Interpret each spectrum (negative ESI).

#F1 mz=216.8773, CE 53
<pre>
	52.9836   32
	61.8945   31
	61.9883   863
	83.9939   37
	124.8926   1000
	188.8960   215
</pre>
Likely inorganic or metal-containing ion. (p = 0.80). Retention 20.1 min.

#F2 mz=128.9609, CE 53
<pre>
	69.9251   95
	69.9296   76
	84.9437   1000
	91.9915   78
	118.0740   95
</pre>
Likely inorganic or metal-containing ion. This scan alone may not settle the call. (p = 0.78) The spectrum may be mixed. Retention 19.9 min.

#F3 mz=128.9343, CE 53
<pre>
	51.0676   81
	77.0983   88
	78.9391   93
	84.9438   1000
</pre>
Likely inorganic or metal-containing ion. (p = 0.65). Retention 20.1 min.

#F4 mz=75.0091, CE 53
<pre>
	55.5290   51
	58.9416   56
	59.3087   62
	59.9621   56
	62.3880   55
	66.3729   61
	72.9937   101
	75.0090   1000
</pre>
Ion formula probably C2H3O3-. Retention 20.2 min.

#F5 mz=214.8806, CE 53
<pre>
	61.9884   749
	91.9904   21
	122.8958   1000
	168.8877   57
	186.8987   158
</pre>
Likely inorganic or metal-containing ion. (p = 0.80). Retention 20.1 min.

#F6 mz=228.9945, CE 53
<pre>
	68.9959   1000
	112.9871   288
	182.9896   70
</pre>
Ion formula probably C4H3F6O4-. (p = 0.84). Retention 20.3 min.
Peaks: m/z 182.9896 C3HF6O2-; m/z 68.9959 CF3-

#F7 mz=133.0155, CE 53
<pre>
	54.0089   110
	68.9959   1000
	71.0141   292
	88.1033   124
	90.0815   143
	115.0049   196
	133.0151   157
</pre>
By mass alone: 71.0141 C3H3O2-. No formula scored well. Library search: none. The spectrum may be mixed. Retention 20.3 min.

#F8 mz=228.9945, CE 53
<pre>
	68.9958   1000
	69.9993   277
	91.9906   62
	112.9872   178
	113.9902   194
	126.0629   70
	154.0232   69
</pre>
Ion formula probably C4H3F6O4-. This scan alone may not settle the call. (p = 0.83). Retention 20.0 min.
Peaks: m/z 68.9958 CF3-

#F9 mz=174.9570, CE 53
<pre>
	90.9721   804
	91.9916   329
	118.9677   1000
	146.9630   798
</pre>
Likely inorganic or metal-containing ion. This scan alone may not settle the call. (p = 0.78). Retention 19.9 min.

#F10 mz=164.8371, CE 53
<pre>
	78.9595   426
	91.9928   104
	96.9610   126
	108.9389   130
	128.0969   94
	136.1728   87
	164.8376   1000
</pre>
Likely inorganic or metal-containing ion. This scan alone may not settle the call. (p = 0.78). Retention 20.1 min.

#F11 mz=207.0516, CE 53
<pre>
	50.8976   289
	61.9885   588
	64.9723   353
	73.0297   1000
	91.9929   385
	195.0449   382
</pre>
Ion formula probably C7H11O7-. This scan alone may not settle the call. Much of the strong signal is not assigned to this ion. Retention 20.2 min.

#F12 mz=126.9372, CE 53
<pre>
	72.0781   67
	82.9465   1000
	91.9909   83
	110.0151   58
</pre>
Ion formula probably C2HCl2O2-. (p = 0.54). Retention 20.2 min.
Peaks: m/z 82.9465 CHCl2-
Structure candidates for C2H2Cl2O2 [M-H]-, most likely first: 12% Dichloroacetic acid, O=C(O)C(Cl)Cl; 3% 2,2-dichloroethene-1,1-diol, OC(O)=C(Cl)Cl; 85% none of these

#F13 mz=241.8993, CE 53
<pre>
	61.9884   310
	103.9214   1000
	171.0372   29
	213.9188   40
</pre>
Likely inorganic or metal-containing ion. (p = 0.80). Retention 19.9 min.

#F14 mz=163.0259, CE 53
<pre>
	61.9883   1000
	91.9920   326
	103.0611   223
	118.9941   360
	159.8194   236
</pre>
Ion formula probably C6H3N4O2-. The spectrum may be mixed. Retention 20.2 min.

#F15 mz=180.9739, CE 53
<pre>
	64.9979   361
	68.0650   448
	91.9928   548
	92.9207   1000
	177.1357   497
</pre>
Likely inorganic or metal-containing ion. This scan alone may not settle the call. (p = 0.77). Retention 20.1 min.

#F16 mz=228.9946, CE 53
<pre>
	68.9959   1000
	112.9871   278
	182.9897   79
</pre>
Ion formula probably C4H3F6O4-. (p = 0.84). Retention 19.9 min.
Peaks: m/z 182.9897 C3HF6O2-; m/z 68.9959 CF3-

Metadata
Acquired on: Thermo Q Exactive Orbitrap
Run type: pooled QC
Sample: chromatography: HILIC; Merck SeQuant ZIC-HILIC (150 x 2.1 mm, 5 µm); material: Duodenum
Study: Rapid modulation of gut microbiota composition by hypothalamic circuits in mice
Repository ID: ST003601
